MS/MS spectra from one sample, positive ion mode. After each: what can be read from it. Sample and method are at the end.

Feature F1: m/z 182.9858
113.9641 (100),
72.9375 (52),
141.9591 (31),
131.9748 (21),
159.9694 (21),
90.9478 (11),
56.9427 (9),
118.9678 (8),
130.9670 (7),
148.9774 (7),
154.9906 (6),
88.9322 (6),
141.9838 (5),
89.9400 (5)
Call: Likely inorganic or metal-containing ion. Retention 7.7 min.

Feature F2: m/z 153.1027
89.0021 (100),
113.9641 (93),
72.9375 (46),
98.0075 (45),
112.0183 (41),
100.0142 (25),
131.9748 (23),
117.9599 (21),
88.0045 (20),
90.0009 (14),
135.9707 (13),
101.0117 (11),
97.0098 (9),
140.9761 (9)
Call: Best ion formula, uncertain: C8H13N2O+. A better scan would help confirm this. Much of the strong signal is not assigned to this ion. Retention 7.7 min.

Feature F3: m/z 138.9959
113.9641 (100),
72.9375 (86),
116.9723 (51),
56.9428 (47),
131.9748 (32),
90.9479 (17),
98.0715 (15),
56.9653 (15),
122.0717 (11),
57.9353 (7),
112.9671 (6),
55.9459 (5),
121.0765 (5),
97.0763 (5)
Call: Likely inorganic or metal-containing ion. Retention 7.7 min.

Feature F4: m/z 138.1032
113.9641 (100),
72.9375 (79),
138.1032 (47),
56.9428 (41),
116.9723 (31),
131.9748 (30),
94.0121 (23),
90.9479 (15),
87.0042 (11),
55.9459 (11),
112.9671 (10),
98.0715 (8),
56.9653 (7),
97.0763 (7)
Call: Likely inorganic or metal-containing ion. Retention 7.7 min.

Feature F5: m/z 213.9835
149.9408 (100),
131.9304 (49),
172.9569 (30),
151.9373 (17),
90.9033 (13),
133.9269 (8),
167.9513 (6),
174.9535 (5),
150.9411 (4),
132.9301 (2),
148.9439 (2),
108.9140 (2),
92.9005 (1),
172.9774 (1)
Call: Likely inorganic or metal-containing ion. Retention 7.7 min.

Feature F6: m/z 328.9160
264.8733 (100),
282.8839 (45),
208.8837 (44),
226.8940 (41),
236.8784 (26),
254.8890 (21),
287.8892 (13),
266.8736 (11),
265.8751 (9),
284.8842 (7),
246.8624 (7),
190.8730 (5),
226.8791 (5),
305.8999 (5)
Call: Likely inorganic or metal-containing ion. Retention 7.8 min.

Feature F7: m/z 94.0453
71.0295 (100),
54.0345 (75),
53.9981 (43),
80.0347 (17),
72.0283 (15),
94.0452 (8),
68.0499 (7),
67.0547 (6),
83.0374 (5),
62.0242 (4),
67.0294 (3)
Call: Not annotated. Retention 7.7 min.

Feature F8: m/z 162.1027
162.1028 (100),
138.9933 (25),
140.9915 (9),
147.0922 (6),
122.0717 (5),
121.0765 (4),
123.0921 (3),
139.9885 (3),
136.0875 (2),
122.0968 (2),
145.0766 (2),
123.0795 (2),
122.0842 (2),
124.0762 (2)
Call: Best ion formula, uncertain: C9H12N3+. A better scan would help confirm this. Retention 7.7 min.

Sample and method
Source: Mus musculus
MS platform: Q-Exactive
Study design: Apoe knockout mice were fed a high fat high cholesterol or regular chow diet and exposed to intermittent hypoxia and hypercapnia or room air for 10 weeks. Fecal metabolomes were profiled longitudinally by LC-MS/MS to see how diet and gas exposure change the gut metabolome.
Genotype: Apoe knockout
Material: feces
Project: ApoEKO IHC mousegut
MassIVE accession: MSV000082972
